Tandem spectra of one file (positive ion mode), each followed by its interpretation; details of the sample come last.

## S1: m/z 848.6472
abundant, over 50%: 184.0721
less abundant, 10 to 50%: 783.5623	792.5938 [C47H85O7P+•]	848.6498 [precursor]
low abundance, up to 10%: 284.0109	297.0787	300.0645	314.1595	359.0492	491.1713	562.4350 [C34H61NO3P+]	780.5501	782.5818 [C48H81NO5P+ (C2H10O2 lost)]	787.5559	789.5677	791.5776	845.6256	846.5849
What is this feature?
A weak lead: PC O-42:6, C50H90NO7P, [M+H]+. A better scan would help confirm this. Estimated probability 0.69. Eluted at 11.5 min.

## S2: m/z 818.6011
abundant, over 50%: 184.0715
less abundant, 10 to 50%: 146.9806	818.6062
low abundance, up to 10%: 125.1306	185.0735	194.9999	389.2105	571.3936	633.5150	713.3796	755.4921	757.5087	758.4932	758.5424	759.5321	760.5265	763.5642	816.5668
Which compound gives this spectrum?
Likely the lipid PC O-40:7 (C48H84NO7P, [M+H]+). Estimated probability 0.75. Eluted at 11.5 min.

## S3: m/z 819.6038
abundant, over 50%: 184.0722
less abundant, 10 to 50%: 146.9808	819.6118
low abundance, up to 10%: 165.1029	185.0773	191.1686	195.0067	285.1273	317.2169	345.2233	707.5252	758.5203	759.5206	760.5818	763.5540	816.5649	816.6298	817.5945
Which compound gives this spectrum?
A weak lead: PC O-40:7, C48H84NO7P, [M+H]+. The selected precursor is its M+1 isotope peak. Estimated probability 0.59. Eluted at 11.6 min.

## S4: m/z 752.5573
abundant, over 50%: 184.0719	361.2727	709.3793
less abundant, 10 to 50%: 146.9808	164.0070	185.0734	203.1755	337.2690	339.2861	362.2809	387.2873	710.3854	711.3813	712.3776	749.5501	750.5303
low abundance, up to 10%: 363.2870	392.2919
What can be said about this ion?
The ion is C43H79NO7P+. Eluted at 11.6 min.

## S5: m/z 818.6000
abundant, over 50%: 184.0723
less abundant, 10 to 50%: 146.9805	185.0745
low abundance, up to 10%: 164.0071	186.0764	279.2975	522.2809	755.4962	756.5052	757.5146	759.5280 [C45H76O7P+ (C3H9N lost)]	760.5263	761.5474	763.5693	775.5185	814.5734	815.6238	816.5806
Annotation?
A weak lead: PC O-40:7, C48H84NO7P, [M+H]+. A better scan would help confirm this. Estimated probability 0.70. Eluted at 11.6 min.

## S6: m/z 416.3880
abundant, over 50%: 416.3873 [precursor]
less abundant, 10 to 50%: 150.0902 [C9H12NO+]
low abundance, up to 10%: 107.0842 [C8H11+]	122.1021	123.1152 [C9H15+]	152.1059 [C9H14NO+]	153.0678	229.1980	273.1588	311.2885	318.2072	361.2950
Which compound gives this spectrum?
Best ion formula, uncertain: C28H50NO+. Estimated probability 0.80. Eluted at 11.6 min.
Ranked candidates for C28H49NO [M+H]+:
- CC(C)CCCC(C)C1CCC2C3C(C)CC4N(C)C(=O)CCC4(C)C3CCC12C: 0.20
- Cc1c(N)cc2c(c1C)OC(C)(CCCC(C)CCCC(C)CCCC(C)C)CC2: 0.07
- Cc1cc(N)c(C)c2c1OC(C)(CCCC(C)CCCC(C)CCCC(C)C)CC2: 0.06
- CC(C)CCCC(C)C1CCNC2(C)C3=CCC4CC(O)CCC4(C)C3CCC12C: 0.04
- CC(C)CCCC(C)C1CCNC2(C)C3=C(CCC12C)C1(C)CCC(O)CC1CC3: 0.03
- none of these: 0.60

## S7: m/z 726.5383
abundant, over 50%: 361.2710 [C23H37O3+]
less abundant, 10 to 50%: 117.0704	119.0808	121.1010 [C9H13+]	184.0731	339.2852 [C21H39O3+]	362.2746	363.2785	364.2587
low abundance, up to 10%: 81.0706	109.0984	129.0544 [C6H9O3+]	136.1516	191.1742	203.1794	266.2941	340.3020	366.3041
Which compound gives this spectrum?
C41H77NO7P+; most likely C41H76NO7P as [M+H]+. No structure assigned. Likely class: Glycerophospholipids. Estimated probability 0.83. Eluted at 11.8 min.

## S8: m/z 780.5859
abundant, over 50%: 184.0719
less abundant, 10 to 50%: 361.2705 [C23H37O3+]
low abundance, up to 10%: 124.9964	175.1471 [C13H19+]	185.0727	307.3243	337.2767	341.1819	362.2842	363.2681	363.3028 [C27H39+]	387.2765	389.3031 [C25H41O3+]	446.3583 [C28H48NO3+]	563.2210	597.4914	640.5236	723.4871
Annotation?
Best ion formula, uncertain: C45H83NO7P+. A better scan would help confirm this. Estimated probability 0.77. Eluted at 11.8 min.

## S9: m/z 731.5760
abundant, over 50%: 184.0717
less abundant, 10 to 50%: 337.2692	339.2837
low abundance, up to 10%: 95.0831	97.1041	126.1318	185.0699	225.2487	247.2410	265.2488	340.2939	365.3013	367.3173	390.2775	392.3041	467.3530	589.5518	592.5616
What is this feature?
The ion is C41H81NO7P+. Likely class: Glycerophospholipids. The selected precursor is its M+1 isotope peak. Estimated probability 0.92. Eluted at 11.8 min.

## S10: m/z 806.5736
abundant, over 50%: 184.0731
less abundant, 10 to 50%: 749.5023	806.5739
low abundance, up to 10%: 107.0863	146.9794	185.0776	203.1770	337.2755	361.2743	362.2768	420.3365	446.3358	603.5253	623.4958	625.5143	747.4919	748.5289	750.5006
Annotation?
The ion is C46H81NO8P+. Eluted at 11.8 min.

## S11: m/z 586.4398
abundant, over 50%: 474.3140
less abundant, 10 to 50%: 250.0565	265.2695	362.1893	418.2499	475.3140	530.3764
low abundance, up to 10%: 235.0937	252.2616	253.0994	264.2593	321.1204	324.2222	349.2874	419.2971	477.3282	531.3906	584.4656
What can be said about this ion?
Best ion formula, uncertain: C36H61NO3P+. A better scan would help confirm this. Eluted at 11.8 min.

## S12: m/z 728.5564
abundant, over 50%: 184.0727	339.2868 [C21H39O3+]
less abundant, 10 to 50%: 93.0691 [C7H9+]	133.0968	146.9807	279.2661 [C19H35O+]	308.2930 [C20H38NO+]	313.2707 [C19H37O3+]	337.2736 [C24H35N+•]	338.2756	340.2972 [C24H38N+]	361.2746 [C26H35N+•]	362.2810	363.2888	364.2639	392.2984	486.2922 [C25H45NO6P+]	586.5163 [C38H68NO3+]
What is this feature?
A weak lead: PE O-36:3, C41H78NO7P, [M+H]+. Estimated probability 0.53. Eluted at 11.9 min.

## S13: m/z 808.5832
abundant, over 50%: 184.0721
less abundant, 10 to 50%: 146.9799	625.5134	749.5068 [C43H74O8P+ (C3H9N lost)]	808.5819 [precursor]
low abundance, up to 10%: 79.0518	185.0732	362.2772	601.5168	603.5321 [C39H71O4+]	623.5048	624.5137	626.5155	627.5328	747.4943	748.4846	750.5098	806.5694
Annotation?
Likely the lipid PC 38:5 (C46H82NO8P, [M+H]+). A better scan would help confirm this. Estimated probability 0.72. Eluted at 11.9 min.

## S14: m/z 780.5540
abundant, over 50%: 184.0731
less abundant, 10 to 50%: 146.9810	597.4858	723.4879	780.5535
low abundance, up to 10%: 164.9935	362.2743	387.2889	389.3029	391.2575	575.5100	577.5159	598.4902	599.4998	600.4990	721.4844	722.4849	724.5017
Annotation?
Best ion formula, uncertain: C42H80NNaO8P+. Eluted at 12.0 min.

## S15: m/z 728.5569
abundant, over 50%: 184.0726	337.2711 [C21H37O3+]	339.2882 [C21H39O3+]
less abundant, 10 to 50%: 133.1011 [C10H13+]	338.2773	340.2887	361.2737 [C26H35N+•]	362.2714	363.2915	364.2607 [C25H34NO+]	364.2997	365.2613	669.4670	682.4977	725.5352
low abundance, up to 10%: 109.0983	584.5134 [C35H71NO3P+]	590.5498
Identity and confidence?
Best ion formula, uncertain: C41H79NO7P+. Likely class: Glycerophospholipids. Estimated probability 0.83. Eluted at 12.0 min.

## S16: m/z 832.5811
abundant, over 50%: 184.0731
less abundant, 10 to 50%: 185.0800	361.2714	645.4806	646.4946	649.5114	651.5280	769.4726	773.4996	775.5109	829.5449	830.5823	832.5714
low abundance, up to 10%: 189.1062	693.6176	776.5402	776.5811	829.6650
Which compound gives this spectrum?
Best ion formula, uncertain: C48H83NO8P+. Eluted at 12.0 min.

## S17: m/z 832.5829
abundant, over 50%: 184.0730
less abundant, 10 to 50%: 125.0047	146.9825 [C4H4O4P+]	185.0729	361.2657	645.4784 [C36H70O7P+]	646.4852	650.5039	651.5317 [C43H71O4+]	769.4696	773.5101 [C45H74O8P+ (C3H9N lost)]	774.5100 [C45H75O8P+•]	774.5704 [C46H81NO6P+ (C2H2O2 lost)]	775.5219 [C45H76O8P+ (C3H7N lost)]	828.5543	830.5945	832.5734 [precursor]
low abundance, up to 10%: 647.4856
What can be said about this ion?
Likely the lipid PC 40:7 (C48H82NO8P, [M+H]+). Estimated probability 0.75. Eluted at 12.0 min.

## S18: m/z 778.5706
abundant, over 50%: 184.0726
less abundant, 10 to 50%: 146.9804	597.4857	721.4775	776.5508
low abundance, up to 10%: 164.0097 [C4H7NO4P+]	185.0728	203.1793	361.2752	575.4952	576.5040 [C33H71NO4P+]	598.4781	599.5018	723.4852	733.5178	775.5383	775.6360	778.5651 [precursor]
What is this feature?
Best ion formula, uncertain: C45H81NO7P+. Eluted at 12.0 min.

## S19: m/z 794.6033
abundant, over 50%: 184.0726
less abundant, 10 to 50%: 146.9801	735.5312	736.5317 [C43H77O7P+•]	794.5983 [precursor]
low abundance, up to 10%: 86.0938	179.1792	185.0777	339.2961	589.5625	590.5521	611.5468	655.5802	733.5118	734.5132	737.5435 [C43H78O7P+ (C3H7N lost)]	738.5553	792.5781
Which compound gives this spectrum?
C46H85NO7P+; most likely C46H84NO7P as [M+H]+. No structure assigned. Likely class: Glycerophospholipids. A better scan would help confirm this. Estimated probability 0.90. Eluted at 12.0 min.

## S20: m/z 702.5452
abundant, over 50%: 184.0730
less abundant, 10 to 50%: 185.0744	337.2728 [C21H37O3+]	339.2918	340.2953	645.3663	646.3708
low abundance, up to 10%: 109.1021	146.9817	163.1480	184.1091	246.1646	266.2838	279.2629	313.2785	364.2726	561.5196 [C37H69O3+]	563.4836
What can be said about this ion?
Best ion formula, uncertain: C39H77NO7P+. Likely class: Glycerophospholipids. A better scan would help confirm this. Estimated probability 0.85. Eluted at 12.0 min.

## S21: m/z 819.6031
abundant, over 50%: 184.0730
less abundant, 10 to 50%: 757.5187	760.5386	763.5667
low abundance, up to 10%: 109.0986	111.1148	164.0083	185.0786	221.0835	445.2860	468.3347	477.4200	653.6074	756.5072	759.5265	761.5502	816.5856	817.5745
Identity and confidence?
Best ion formula, uncertain: C48H85NO7P+. The selected precursor is its M+1 isotope peak. Eluted at 12.1 min.

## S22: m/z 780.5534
abundant, over 50%: 184.0727
less abundant, 10 to 50%: 146.9801 [C2H5NaO4P+]	723.4935	780.5599
low abundance, up to 10%: 185.0752	267.0809	361.2711	575.5001	576.5075	577.5240	597.4841	598.4900	599.4954	721.4744 [C39H71NaO8P+ (C3H9N lost)]	722.5062	724.5072	777.5436	778.5562
Which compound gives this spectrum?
Best ion formula, uncertain: C42H80NNaO8P+. Likely class: Glycerophospholipids. Estimated probability 0.62. Eluted at 12.2 min.

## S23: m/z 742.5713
abundant, over 50%: 184.0720
less abundant, 10 to 50%: 683.5004	742.5756 [precursor]
low abundance, up to 10%: 86.0927	146.9776	164.0070	537.5209 [C35H69O3+]	605.5526	684.4991	703.4701	739.4930	740.5002
What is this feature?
C42H81NO7P+; most likely C42H80NO7P as [M+H]+. No structure assigned. Likely class: Glycerophospholipids. A better scan would help confirm this. Estimated probability 0.85. Eluted at 12.4 min.

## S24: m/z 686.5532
abundant, over 50%: 241.0696 [C11H13O6+]
less abundant, 10 to 50%: 149.0580 [C9H9O2+]	169.0488 [C8H9O4+]	184.0736	195.0637 [C10H11O4+]	213.0779 [C13H11NO2+•]	221.0472	223.0562	239.0505	297.1359	317.2124 [C23H27N+•]
low abundance, up to 10%: 151.0420	151.0743 [C9H11O2+]	179.0724	193.1234	197.0795 [C10H13O4+]	258.0719	315.1414 [C15H23O7+]
What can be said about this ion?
Best ion formula, uncertain: C39H76NO8+. A better scan would help confirm this. Estimated probability 0.75. Eluted at 12.4 min.

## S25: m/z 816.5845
abundant, over 50%: 184.0726
less abundant, 10 to 50%: 757.5142 [C45H74O7P+ (C3H9N lost)]	758.5215 [C45H75O7P+•]	816.5917 [precursor]
low abundance, up to 10%: 164.9927 [C4H6O5P+]	185.0740	207.9929	325.1304	339.2879	381.2024	463.2199 [C25H36O6P+]	611.5450 [C38H76O3P+]	706.5225	755.4730	756.4906	759.5263 [C45H76O7P+ (C3H7N lost)]	760.5218 [C44H75NO7P+ (C4H8 lost)]	814.5582
What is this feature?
Best ion formula, uncertain: C48H83NO7P+. A better scan would help confirm this. Estimated probability 0.63. Eluted at 12.4 min.

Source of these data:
Species: Homo sapiens
Acquired on: maXis
Preparation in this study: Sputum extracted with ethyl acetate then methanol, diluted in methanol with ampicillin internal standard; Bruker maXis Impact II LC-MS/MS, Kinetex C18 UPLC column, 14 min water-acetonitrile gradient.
Material: sputum
Method: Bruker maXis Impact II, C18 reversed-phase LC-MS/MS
Extract: ethyl acetate and methanol
Clinical group: cystic fibrosis
Study: Longitudinal CF Sputum Samples
Tags: Cystic Fibrosis
